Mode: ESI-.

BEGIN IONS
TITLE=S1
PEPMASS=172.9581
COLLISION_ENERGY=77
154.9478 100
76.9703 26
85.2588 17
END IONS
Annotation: Ion formula probably C2H5O5S2-. A better scan would help confirm this. Estimated probability 0.87. The spectrum may be mixed. Elutes at 522 s.
Assigned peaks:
- 76.9703 = CHO2S- (loss of CH4O3S)
- 154.9478 = C2H3O4S2- (loss of H2O)

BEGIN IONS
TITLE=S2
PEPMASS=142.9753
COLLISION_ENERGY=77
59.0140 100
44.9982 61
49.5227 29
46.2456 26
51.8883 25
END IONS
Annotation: Reads as salt cluster ion (C3H4O4K-). Estimated probability 0.97. Elutes at 522 s.

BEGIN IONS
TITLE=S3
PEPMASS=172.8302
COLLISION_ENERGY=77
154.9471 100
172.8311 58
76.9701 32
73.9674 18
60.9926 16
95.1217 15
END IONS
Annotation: Likely inorganic or metal-containing ion. Estimated probability 0.80. The spectrum may be mixed. Elutes at 522 s.

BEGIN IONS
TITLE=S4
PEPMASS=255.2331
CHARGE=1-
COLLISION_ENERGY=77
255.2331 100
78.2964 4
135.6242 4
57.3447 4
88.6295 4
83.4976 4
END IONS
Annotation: Ion formula C16H31O2-; adduct and structure open. A better scan would help confirm this. Elutes at 523 s.

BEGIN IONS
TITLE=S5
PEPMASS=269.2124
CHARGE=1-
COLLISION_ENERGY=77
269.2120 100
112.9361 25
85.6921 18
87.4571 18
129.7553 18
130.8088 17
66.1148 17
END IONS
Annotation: Ion formula probably C16H29O3-. A better scan would help confirm this. Elutes at 523 s.

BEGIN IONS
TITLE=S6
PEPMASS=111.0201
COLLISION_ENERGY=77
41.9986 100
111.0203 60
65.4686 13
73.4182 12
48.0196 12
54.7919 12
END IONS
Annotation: Ion formula C4H3N2O2-; adduct and structure open. A better scan would help confirm this. Estimated probability 0.97. Elutes at 523 s.
Assigned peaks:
- 41.9986 = CNO- (loss of C3H3NO)
- 111.0203 = C4H3N2O2- (precursor)

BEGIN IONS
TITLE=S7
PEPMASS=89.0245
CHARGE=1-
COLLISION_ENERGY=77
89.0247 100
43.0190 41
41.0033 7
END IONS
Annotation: Ion formula C3H5O3-; adduct and structure open. Estimated probability 1.00. Elutes at 524 s.
Assigned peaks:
- 41.0033 = C2HO- (loss of CH4O2)
- 43.0190 = C2H3O- (loss of CH2O2)
- 89.0247 = C3H5O3- (precursor)

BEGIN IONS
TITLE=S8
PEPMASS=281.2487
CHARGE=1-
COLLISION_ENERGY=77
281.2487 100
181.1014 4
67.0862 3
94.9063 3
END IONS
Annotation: Ion formula C18H33O2-; adduct and structure open. Elutes at 524 s.

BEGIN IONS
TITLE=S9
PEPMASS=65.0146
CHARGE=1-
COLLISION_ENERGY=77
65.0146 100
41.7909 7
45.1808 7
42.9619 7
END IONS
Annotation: Ion formula C3HN2-; adduct and structure open. Another ion of the same compound would help confirm this. Elutes at 524 s.

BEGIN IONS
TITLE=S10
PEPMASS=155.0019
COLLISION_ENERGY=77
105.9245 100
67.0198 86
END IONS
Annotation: Ion formula probably C3H7O5S-. A better scan would help confirm this. Some main peaks are unassigned, so the spectrum may be mixed. Elutes at 525 s.

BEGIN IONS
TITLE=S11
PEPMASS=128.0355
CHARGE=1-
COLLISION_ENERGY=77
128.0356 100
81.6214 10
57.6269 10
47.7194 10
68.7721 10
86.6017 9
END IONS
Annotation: Ion formula C5H6NO3-; adduct and structure open. A better scan would help confirm this. Elutes at 525 s.

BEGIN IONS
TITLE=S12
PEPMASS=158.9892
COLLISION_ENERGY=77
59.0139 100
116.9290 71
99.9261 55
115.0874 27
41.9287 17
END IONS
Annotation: No confident match or formula. The spectrum may be mixed. Elutes at 525 s.

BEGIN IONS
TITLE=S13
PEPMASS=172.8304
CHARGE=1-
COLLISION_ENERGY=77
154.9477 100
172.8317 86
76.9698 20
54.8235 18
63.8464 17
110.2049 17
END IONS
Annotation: Likely inorganic or metal-containing ion. A better scan would help confirm this. Estimated probability 0.78. The spectrum may be mixed. Elutes at 526 s.

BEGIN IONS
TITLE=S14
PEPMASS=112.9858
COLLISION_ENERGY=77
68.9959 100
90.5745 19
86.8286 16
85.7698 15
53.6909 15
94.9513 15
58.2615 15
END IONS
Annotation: Likely Trifluoroacetic acid, O=C(O)C(F)(F)F (C2HF3O2, [M-H]-). Likely class: Carboxylic acids and derivatives. A better scan would help confirm this. Estimated probability 0.77. Elutes at 526 s.
Assigned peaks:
- 68.9959 = CF3- (loss of CO2)
Ranked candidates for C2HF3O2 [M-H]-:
- Trifluoroacetic acid, O=C(O)C(F)(F)F, p=0.77
- not listed, p=0.23

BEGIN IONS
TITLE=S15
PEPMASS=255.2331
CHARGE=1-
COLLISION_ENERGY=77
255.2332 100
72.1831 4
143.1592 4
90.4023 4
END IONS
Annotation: Ion formula C16H31O2-; adduct and structure open. A better scan would help confirm this. Elutes at 526 s.

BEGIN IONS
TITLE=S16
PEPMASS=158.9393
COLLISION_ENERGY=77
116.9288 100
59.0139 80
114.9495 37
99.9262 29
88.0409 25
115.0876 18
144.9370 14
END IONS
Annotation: Likely inorganic or metal-containing ion. Estimated probability 0.80. The spectrum may be mixed. Elutes at 526 s.

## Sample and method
Source: Escherichia coli
MS platform: Thermo Orbitrap Exploris 240
Sample metadata: material: bacterial cell pellet; time: 0 h; dose: 4x MIC; strain: clinical isolate
Dataset: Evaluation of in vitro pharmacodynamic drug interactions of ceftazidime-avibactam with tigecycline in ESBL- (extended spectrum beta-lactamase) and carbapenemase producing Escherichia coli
